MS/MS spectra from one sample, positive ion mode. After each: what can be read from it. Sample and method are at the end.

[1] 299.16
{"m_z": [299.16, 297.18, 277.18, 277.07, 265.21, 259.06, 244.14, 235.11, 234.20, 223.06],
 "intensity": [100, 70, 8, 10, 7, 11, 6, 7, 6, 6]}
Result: Ion formula probably C17H24NaO3+. Another ion of the same compound would help confirm this. Eluted at 5.8 min.

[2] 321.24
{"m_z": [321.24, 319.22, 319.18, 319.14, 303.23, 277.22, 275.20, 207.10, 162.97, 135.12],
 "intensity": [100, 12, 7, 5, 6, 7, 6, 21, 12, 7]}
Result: Ion formula probably C20H33O3+. Eluted at 5.9 min.

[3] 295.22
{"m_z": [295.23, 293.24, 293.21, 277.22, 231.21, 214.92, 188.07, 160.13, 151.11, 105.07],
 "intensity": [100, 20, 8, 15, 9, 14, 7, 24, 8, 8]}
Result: Ion formula probably C18H31O3+. A better scan would help confirm this. Eluted at 5.9 min.

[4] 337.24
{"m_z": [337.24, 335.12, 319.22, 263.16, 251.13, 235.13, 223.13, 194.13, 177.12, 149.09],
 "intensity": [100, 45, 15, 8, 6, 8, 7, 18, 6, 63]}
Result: Ion formula probably C20H33O4+. A better scan would help confirm this. Eluted at 6.2 min.

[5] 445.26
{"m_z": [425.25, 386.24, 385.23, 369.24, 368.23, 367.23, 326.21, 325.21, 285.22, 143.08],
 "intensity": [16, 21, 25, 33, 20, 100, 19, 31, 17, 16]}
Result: Ion formula probably C24H38NaO6+. Estimated probability 0.68. Eluted at 6.2 min.

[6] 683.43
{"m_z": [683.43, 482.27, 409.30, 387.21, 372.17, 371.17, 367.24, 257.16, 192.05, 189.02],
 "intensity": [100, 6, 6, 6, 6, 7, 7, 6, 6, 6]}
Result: Ion formula probably C35H64NaO11+. Another ion of the same compound would help confirm this. Estimated probability 0.66. Eluted at 6.3 min.

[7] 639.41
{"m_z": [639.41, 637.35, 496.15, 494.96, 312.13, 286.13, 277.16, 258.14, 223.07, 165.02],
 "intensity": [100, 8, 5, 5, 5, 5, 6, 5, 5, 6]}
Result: Ion formula probably C33H60NaO10+. Another ion of the same compound would help confirm this. Eluted at 6.3 min.

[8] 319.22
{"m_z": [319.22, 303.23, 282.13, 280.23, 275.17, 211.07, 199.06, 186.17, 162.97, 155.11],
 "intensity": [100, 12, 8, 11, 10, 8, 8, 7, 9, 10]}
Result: Ion formula probably C20H31O3+. A better scan would help confirm this. Eluted at 6.4 min.

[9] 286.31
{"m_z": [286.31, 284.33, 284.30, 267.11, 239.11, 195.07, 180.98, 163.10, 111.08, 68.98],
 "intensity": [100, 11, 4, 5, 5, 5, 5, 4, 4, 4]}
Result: Ion formula probably C18H40NO+. A better scan would help confirm this. Eluted at 6.5 min.

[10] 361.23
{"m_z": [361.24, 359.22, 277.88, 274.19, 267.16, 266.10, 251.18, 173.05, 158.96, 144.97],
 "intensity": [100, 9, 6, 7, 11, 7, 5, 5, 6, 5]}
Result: Ion formula probably C20H34NaO4+. A better scan would help confirm this. Eluted at 7.3 min.

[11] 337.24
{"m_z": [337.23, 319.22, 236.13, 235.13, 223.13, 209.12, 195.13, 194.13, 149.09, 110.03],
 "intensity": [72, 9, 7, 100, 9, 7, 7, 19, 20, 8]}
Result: Ion formula probably C20H33O4+. A better scan would help confirm this. Eluted at 7.4 min.

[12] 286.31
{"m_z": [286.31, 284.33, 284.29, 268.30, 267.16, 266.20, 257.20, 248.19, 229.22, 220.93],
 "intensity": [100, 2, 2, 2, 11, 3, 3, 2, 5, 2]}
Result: Ion formula probably C18H40NO+. A better scan would help confirm this. Eluted at 7.6 min.

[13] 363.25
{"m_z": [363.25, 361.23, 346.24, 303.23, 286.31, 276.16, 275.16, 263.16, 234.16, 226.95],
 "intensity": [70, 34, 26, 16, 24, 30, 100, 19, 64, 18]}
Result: Ion formula C20H36NaO4+; adduct and structure open. A better scan would help confirm this. Eluted at 7.9 min.

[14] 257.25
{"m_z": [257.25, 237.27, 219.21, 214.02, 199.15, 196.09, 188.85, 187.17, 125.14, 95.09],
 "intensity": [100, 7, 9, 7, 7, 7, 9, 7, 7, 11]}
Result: Ion formula probably C16H33O2+. Eluted at 8.7 min.

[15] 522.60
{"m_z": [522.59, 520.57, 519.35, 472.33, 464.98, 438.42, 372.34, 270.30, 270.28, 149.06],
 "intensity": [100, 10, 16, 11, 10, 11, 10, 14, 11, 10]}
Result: Ion formula probably C36H76N+. A better scan would help confirm this. Eluted at 8.8 min.

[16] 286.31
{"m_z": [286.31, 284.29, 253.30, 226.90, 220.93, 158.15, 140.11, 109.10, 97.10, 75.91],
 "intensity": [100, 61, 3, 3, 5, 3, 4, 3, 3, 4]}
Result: Ion formula C18H40NO+; adduct and structure open. A better scan would help confirm this. Eluted at 8.9 min.

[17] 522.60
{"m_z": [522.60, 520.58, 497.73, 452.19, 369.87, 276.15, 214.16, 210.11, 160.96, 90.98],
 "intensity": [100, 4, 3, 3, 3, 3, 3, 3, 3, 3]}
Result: Ion formula probably C36H76N+. Eluted at 9.3 min.

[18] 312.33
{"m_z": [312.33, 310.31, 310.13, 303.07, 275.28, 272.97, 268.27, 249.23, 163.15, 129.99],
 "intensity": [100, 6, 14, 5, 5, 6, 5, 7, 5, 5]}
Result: Ion formula probably C20H42NO+. A better scan would help confirm this. Eluted at 9.5 min.

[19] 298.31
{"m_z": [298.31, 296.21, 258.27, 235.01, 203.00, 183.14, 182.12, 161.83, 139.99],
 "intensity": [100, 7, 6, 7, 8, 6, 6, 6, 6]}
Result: Ion formula probably C19H40NO+. Eluted at 9.9 min.

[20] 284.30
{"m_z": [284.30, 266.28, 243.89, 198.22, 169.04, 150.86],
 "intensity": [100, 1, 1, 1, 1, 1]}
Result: Ion C18H38NO+, likely [M+H]+ of C18H37NO; structure open. Eluted at 10.2 min.

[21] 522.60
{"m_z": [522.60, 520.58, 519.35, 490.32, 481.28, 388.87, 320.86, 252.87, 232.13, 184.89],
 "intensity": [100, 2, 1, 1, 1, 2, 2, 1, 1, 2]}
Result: Ion formula probably C36H76N+. A better scan would help confirm this. Eluted at 10.3 min.

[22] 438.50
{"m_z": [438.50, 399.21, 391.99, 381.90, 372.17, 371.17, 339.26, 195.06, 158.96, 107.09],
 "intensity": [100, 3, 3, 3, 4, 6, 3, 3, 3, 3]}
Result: Ion formula probably C30H64N+. A better scan would help confirm this. Eluted at 10.5 min.

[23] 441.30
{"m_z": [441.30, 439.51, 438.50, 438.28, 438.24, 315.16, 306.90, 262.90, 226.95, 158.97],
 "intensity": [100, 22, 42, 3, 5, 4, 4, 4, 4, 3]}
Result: Ion formula probably C26H42NaO4+. Eluted at 10.6 min.

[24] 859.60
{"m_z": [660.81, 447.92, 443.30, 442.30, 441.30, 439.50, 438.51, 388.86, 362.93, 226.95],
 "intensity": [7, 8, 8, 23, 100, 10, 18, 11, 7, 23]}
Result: Ion formula C52H84NaO8+; adduct and structure open. A better scan would help confirm this. Estimated probability 0.97. Eluted at 10.6 min.

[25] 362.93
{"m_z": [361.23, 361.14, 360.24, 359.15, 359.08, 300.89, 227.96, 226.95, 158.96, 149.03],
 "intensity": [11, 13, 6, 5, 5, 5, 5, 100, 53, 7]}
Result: Likely inorganic or metal-containing ion. A better scan would help confirm this. Estimated probability 0.55. Eluted at 10.8 min.

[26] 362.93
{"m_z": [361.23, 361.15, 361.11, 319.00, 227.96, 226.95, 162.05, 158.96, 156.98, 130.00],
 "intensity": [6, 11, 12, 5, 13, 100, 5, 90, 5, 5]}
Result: Likely inorganic or metal-containing ion. Estimated probability 0.80. Eluted at 11.3 min.

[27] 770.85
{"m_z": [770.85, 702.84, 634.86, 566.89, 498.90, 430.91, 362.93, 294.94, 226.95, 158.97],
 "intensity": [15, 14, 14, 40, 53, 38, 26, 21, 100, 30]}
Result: Reads as salt cluster ion (C11H7O18F6Na10+). A better scan would help confirm this. Estimated probability 0.88. Eluted at 11.5 min.

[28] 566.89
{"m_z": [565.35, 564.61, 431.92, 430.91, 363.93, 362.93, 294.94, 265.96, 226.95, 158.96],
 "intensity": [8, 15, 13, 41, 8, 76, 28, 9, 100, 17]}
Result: Likely inorganic or metal-containing ion. Estimated probability 0.80. Eluted at 11.6 min.

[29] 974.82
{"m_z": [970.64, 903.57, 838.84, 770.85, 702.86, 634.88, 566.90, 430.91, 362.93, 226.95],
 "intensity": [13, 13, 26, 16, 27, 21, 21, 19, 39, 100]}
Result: Ion formula probably C63H108NO6+. Eluted at 11.7 min.

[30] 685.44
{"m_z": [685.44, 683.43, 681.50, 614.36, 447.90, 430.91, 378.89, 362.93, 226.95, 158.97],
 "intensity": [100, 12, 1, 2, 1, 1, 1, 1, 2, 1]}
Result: Ion formula C42H63NaO4P+; adduct and structure open. Another ion of the same compound would help confirm this. Eluted at 11.7 min.

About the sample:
Organism or sample type: Cyanobacteria
MS platform: maXis
Preparation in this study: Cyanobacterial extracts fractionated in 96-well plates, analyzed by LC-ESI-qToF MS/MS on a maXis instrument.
Method: LC-ESI-qToF MS/MS, maXis
Data set: Cyanobacteria
